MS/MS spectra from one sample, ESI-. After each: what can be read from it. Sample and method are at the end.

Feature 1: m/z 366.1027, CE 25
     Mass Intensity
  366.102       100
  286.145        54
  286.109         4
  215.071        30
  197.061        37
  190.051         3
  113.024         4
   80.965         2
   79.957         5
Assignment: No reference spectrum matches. Tentative formulas, best first: C17H20NO6S-, score 0.79. The first would be C17H21NO6S as [M-H]-. Under C17H20NO6S-: fragments: 286.145 C17H20NO3-, 286.109 C16H16NO4-, 215.071 C13H11O3-, 197.061 C13H9O2-, 190.051 C10H8NO3-, 113.024 C5H5O3-, 80.965 HO3S-. Losses from the precursor: SO3 to 286.145.

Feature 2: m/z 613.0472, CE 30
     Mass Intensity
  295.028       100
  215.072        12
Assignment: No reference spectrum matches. Tentative formulas, best first: C27H17O17-, score 0.74. The first would be C27H18O17 as [M-H]-.

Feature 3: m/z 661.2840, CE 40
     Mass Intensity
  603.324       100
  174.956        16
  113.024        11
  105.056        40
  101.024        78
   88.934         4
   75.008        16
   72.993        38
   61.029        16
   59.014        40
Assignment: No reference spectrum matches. No confident formula. Low-mass fragments fit 105.056 C4H9O3-, 101.024 C4H5O3-, 75.008 C2H3O3-, 72.993 C2HO3-, 61.029 C2H5O2-, 59.014 C2H3O2-.

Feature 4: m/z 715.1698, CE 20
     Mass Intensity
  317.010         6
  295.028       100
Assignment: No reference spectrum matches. Tentative formulas, best first: C37H31O15-, score 0.24.

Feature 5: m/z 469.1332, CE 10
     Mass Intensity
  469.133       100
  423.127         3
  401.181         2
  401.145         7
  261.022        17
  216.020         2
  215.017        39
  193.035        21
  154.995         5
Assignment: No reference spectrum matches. Tentative formulas, best first: C17H29N2O9S2-, score 0.22.

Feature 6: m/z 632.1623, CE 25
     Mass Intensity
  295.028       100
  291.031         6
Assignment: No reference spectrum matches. Tentative formulas, best first: C29H30NO15-, score 0.38.

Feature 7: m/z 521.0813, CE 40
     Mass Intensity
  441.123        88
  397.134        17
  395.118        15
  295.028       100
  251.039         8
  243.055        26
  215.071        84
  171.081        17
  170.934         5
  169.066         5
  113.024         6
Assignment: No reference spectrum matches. Tentative formulas, best first: C20H25O12S2-, score 0.11. Losses from the precursor: SO3 to 441.123. Low-mass fragments fit 113.024 C5H5O3-.

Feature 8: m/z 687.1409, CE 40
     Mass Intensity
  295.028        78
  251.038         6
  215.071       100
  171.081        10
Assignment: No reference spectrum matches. Tentative formulas, best first: C32H31O15S-, score 0.39.

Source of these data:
Source given for the study: Homo sapiens
Data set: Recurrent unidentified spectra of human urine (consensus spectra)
